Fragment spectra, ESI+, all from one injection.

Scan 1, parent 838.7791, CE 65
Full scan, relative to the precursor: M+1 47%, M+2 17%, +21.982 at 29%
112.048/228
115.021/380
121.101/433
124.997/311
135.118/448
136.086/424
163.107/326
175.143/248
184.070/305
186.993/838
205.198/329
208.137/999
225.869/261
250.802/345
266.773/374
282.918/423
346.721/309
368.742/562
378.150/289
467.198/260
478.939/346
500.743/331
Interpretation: By mass alone: 163.107 C6H15N2O3+, 136.086 C7H10N3+. Elutes at 14.4 min.

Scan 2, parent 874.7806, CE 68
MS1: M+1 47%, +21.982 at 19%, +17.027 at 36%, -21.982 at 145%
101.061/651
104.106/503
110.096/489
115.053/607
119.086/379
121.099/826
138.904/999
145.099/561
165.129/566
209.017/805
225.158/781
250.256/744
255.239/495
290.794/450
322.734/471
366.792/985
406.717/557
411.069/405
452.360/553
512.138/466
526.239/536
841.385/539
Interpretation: Tentative composition C55H104NO6+. Much of the strong signal is not assigned to this ion. Elutes at 14.4 min.

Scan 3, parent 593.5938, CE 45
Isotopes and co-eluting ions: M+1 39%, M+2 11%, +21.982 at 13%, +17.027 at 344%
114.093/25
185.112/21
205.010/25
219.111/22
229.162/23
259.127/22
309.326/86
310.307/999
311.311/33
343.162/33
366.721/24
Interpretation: [M+H]+ of C38H76N2O2; probably CCCCCCCCCCCCCCCCCC(=O)NCCNC(=O)CCCCCCCCCCCCCCCCC or a near isomer. Likely class: Fatty Acyls. A better scan would help confirm this. Elutes at 14.4 min.
Candidates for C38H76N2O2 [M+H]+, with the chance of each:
  CCCCCCCCCCCCCCCCCC(=O)NCCNC(=O)CCCCCCCCCCCCCCCCC, p=0.70
  other, p=0.30
Assigned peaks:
  310.307: C20H40NO+

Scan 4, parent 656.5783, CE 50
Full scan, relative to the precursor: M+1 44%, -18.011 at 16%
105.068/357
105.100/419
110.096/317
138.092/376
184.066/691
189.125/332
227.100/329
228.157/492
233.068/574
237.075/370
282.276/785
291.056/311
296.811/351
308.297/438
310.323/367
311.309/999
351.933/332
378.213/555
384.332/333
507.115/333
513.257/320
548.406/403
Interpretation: By mass alone: 110.096 C7H12N+. Elutes at 14.4 min.

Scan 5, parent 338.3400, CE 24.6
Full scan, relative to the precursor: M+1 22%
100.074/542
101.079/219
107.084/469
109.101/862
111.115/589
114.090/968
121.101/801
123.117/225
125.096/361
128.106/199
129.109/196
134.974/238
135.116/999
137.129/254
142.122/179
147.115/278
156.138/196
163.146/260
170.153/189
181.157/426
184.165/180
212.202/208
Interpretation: Tentatively the lipid FA 22:1 amide (C22H43NO, [M+H]+). Elutes at 14.4 min.
Assigned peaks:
  181.157: C12H21O+
  170.153: C10H20NO+
  156.138: C9H18NO+
  147.115: C11H15+
  142.122: C8H16NO+
  135.116: C10H15+
  128.106: C7H14NO+
  125.096: C8H13O+
  114.090: C6H12NO+
  111.115: C8H15+
  109.101: C8H13+
  107.084: C8H11+
  100.074: C5H10NO+

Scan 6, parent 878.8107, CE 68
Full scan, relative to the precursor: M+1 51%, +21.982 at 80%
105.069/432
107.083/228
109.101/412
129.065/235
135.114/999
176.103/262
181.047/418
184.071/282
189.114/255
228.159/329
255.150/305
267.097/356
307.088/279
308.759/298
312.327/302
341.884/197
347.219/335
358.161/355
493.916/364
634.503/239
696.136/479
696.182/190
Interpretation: Tentative composition C55H108NO6+. A better scan would help confirm this. Much of the strong signal is not assigned to this ion. Elutes at 14.6 min.

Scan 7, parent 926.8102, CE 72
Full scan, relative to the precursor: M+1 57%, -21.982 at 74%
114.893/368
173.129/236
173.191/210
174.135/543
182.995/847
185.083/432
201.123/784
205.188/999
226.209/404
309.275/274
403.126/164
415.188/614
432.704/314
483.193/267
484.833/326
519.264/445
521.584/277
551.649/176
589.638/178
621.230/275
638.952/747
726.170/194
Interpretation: Tentative composition C59H108NO6+. A better scan would help confirm this. Much of the strong signal is not assigned to this ion. Elutes at 14.6 min.

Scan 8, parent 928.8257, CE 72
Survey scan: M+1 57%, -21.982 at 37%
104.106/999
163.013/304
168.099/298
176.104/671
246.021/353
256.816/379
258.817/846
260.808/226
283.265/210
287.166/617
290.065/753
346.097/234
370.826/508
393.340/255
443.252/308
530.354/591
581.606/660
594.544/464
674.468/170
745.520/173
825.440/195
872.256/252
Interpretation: Tentative composition C59H110NO6+. A better scan would help confirm this. Elutes at 14.6 min.

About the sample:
Organism or sample type: Homo sapiens
Acquired on: Agilent 6550 QTOF
Run details: method: RPLC positive mode; material: follicular fluid; sample source: Follicular fluid; fertility status: Control
Title: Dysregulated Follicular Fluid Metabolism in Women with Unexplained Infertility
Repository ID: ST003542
